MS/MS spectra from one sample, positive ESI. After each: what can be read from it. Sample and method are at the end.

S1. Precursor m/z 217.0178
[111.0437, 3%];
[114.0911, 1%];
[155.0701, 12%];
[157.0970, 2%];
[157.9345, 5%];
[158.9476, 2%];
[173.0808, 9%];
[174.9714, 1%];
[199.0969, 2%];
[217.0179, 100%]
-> Formula: undetermined. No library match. tR 89.9 min.

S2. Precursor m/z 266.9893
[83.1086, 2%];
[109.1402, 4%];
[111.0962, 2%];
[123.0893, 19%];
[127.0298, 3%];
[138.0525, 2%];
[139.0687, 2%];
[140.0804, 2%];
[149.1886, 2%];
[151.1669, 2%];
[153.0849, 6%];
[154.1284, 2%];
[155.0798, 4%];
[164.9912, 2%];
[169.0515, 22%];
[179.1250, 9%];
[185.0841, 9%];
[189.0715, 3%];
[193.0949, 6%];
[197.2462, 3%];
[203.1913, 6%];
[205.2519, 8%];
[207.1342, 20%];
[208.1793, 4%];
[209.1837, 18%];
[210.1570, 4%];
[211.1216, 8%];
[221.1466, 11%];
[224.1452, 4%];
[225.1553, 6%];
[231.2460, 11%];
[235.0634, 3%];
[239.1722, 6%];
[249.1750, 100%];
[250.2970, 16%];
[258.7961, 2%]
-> Reads as inorganic or metal-containing ion. A better scan would help confirm this. Confidence 0.78. tR 90.0 min.

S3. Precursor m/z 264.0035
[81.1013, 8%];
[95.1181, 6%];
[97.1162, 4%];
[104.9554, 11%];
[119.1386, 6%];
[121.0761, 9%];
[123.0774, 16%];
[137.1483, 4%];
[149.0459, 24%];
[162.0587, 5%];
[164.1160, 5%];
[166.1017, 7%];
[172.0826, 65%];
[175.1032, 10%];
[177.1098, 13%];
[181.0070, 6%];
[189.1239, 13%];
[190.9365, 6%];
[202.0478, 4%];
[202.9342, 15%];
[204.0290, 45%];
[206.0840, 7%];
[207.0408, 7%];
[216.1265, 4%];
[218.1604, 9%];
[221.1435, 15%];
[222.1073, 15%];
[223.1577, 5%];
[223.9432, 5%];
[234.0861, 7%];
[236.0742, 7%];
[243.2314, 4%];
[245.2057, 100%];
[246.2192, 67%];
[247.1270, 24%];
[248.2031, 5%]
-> Reads as inorganic or metal-containing ion. A better scan would help confirm this. Confidence 0.78. tR 90.0 min.

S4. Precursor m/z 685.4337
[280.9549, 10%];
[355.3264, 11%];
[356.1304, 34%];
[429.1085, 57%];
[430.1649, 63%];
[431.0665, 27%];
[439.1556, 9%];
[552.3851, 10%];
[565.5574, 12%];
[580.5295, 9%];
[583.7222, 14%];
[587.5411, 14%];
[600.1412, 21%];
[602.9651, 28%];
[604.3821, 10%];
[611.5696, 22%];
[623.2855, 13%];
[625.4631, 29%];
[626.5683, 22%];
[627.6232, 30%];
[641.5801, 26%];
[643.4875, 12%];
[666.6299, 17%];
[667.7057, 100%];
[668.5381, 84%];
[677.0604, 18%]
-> Composition C42H63NaO4P+; not identified further. This ion alone may not settle the call. tR 90.1 min.

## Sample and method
Organism: Homo sapiens
Acquired on: LTQ Orbitrap Velos
Preparation in this study: MPLEx chloroform/methanol extraction; lipid (organic) phase dried and analysed by LC-MS/MS in positive mode on an LTQ Orbitrap Velos.
Material: Calu-3 2B4 cells
Treatment: MERS-CoV expressing RFP infection
Time: 7 hours
Method: lipidomics, positive mode
Project: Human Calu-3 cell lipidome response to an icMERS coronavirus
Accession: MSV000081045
